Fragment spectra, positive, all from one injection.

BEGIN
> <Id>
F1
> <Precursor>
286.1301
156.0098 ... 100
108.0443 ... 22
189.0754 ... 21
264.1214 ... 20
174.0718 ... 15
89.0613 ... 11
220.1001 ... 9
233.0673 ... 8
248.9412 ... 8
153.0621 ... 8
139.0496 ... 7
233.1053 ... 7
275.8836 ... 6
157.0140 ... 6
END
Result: Small ions: 89.0613 C4H9O2+. Tentative formulas, best first: C13H20NO6+ (54% of fragment height). RT 2.7 min.

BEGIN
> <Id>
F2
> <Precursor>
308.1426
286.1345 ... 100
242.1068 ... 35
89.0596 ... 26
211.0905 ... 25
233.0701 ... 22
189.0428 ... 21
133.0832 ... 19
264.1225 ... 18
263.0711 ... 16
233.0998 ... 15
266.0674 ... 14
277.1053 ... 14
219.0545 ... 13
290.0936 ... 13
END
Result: Small ions: 89.0596 C4H9O2+. RT 2.8 min.

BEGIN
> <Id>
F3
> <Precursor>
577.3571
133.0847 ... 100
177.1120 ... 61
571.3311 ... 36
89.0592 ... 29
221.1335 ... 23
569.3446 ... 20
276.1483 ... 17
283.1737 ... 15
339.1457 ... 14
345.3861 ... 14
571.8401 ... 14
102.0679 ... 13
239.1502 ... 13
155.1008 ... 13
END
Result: Small ions: 89.0592 C4H9O2+. RT 3.6 min.

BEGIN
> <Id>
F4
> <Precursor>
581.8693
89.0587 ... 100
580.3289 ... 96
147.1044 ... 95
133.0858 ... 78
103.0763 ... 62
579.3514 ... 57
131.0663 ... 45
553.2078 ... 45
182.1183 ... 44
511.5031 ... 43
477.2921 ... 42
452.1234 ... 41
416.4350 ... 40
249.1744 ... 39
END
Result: Small ions: 89.0587 C4H9O2+. RT 4.4 min.

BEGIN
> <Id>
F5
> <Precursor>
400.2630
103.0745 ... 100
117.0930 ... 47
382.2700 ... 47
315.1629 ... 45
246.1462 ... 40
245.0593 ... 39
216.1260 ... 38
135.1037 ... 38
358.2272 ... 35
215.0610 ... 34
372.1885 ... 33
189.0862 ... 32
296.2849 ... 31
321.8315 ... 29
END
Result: Small ions: 117.0930 C6H13O2+. RT 4.4 min.

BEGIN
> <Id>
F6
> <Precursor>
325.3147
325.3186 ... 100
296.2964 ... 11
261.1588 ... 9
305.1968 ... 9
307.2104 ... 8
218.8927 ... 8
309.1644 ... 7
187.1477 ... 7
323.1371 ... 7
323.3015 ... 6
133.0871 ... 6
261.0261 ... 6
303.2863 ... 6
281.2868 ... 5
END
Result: No confident match or formula. RT 5.8 min.

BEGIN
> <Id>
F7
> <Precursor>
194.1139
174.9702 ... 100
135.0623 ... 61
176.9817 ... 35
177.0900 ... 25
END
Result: Likely inorganic or metal-containing ion. A better scan would help confirm this. RT 6.0 min.

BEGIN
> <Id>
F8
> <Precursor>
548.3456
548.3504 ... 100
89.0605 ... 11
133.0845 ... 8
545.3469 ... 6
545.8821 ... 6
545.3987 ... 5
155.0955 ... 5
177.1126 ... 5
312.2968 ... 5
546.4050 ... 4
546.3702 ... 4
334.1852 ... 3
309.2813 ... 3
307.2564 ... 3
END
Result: Small ions: 89.0605 C4H9O2+. RT 7.1 min.

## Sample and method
Species: Homo sapiens
Acquired on: maXis
Preparation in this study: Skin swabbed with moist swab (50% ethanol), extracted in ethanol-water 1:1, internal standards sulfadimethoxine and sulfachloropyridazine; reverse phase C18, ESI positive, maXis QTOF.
This injection: material: facial skin swab; method: C18 reverse phase, ESI positive, maXis; extract: ethanol-water 1:1; clinical group: healthy
Title: Shiseido skin samples
Keywords: skin, beauty products
Accession: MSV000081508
